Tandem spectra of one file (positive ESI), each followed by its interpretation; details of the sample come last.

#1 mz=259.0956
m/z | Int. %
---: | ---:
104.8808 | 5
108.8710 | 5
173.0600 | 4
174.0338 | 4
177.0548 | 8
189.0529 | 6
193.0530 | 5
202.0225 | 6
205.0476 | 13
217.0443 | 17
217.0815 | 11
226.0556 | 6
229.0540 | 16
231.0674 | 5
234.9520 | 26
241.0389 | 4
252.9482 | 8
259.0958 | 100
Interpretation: Ion formula probably C15H15O4+. Possibly formed in the source. Elutes at 2.3 min.

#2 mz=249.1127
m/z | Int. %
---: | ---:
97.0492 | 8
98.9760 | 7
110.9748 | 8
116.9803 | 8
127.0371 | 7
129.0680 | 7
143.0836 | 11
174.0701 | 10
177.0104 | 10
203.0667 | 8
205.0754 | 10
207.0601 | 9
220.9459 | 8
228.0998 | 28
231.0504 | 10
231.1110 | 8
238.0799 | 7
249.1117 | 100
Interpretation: Ion formula probably C14H17O4+. This scan alone may not settle the call. Elutes at 2.3 min.

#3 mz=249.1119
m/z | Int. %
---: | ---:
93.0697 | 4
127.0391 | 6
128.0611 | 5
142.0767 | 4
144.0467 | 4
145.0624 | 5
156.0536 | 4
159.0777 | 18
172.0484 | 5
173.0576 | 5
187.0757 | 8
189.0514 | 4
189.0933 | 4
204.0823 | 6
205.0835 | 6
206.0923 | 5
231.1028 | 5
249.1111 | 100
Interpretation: Ion formula C14H17O4+; adduct and structure open. Elutes at 2.3 min.

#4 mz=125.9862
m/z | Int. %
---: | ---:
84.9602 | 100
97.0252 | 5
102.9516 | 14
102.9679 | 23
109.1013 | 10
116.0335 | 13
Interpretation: Reads as inorganic or metal-containing ion. This scan alone may not settle the call. Elutes at 2.3 min.

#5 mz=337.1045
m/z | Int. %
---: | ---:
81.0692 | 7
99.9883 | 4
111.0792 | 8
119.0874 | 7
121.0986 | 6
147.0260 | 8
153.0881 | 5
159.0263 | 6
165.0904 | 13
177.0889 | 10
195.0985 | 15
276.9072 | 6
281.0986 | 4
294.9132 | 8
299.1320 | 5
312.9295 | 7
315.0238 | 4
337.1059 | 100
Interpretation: Ion formula probably C18H18NaO5+. Elutes at 2.2 min.

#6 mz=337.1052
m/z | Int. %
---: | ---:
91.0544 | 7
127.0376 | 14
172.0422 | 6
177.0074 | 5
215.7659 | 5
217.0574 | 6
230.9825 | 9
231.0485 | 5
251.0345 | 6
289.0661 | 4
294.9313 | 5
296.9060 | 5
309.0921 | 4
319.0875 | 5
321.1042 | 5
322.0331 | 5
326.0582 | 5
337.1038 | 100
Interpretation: No confident match or formula. Elutes at 2.3 min.

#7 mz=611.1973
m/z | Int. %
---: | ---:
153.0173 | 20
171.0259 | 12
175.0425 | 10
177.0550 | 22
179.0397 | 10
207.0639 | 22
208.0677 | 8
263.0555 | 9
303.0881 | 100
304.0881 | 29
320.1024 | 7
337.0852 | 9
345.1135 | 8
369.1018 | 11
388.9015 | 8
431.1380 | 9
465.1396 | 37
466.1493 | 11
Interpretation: [M+H]+ of C28H34O15; probably Hesperidin, COc1ccc(C2CC(=O)c3c(O)cc(OC4OC(COC5OC(C)C(O)C(O)C5O)C(O)C(O)C4O)cc3O2)cc1O or a near isomer. Likely class: Flavonoids. Elutes at 2.3 min.
Structure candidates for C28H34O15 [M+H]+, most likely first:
  Hesperidin, COc1ccc(C2CC(=O)c3c(O)cc(OC4OC(COC5OC(C)C(O)C(O)C5O)C(O)C(O)C4O)cc3O2)cc1O (0.18)
  COc1ccc(C2CC(=O)c3c(O)cc(OC4OC(C)C(O)C(O)C4OC4OC(CO)C(O)C(O)C4O)cc3O2)cc1O (0.07)
  Clematin, COc1cc(C2CC(=O)c3c(O)cc(OC4OC(COC5OC(C)C(O)C(O)C5O)C(O)C(O)C4O)cc3O2)ccc1O (0.07)
  COc1cc(O)cc(C2CC(=O)c3c(O)cc(OC4OC(CO)C(O)C(O)C4OC4OC(C)C(O)C(O)C4O)cc3O2)c1 (0.04)
  Neohesperidin, COc1ccc(C2CC(=O)c3c(O)cc(OC4OC(CO)C(O)C(O)C4OC4OC(C)C(O)C(O)C4O)cc3O2)cc1O (0.04)
  other (0.60)
Annotated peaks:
  153.0173 C7H5O4+
  177.0550 C10H9O3+
  207.0639 C11H11O4+
  263.0555 C13H11O6+
  303.0881 C16H15O6+
  369.1018 C13H21O12+
  431.1380 C15H27O14+
  465.1396 C22H25O11+

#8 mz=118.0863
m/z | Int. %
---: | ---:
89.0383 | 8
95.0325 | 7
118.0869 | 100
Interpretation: Ion formula C5H12NO2+; adduct and structure open. This scan alone may not settle the call. Elutes at 2.4 min.

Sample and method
Sample origin: Citrus sinensis
Instrument: maXis 4G
Study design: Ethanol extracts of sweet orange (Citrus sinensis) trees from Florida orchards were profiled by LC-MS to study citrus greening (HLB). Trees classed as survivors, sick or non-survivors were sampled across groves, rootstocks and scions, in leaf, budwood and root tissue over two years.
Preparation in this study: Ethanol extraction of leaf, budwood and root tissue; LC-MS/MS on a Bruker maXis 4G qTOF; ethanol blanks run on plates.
Disease rating: 3
Strain: Parson Brown scion
Extract: ethanol
Material: Budwood
Health: Sick
Setting: orchard grove
Genotype: rootstock Sour Orange
Dataset: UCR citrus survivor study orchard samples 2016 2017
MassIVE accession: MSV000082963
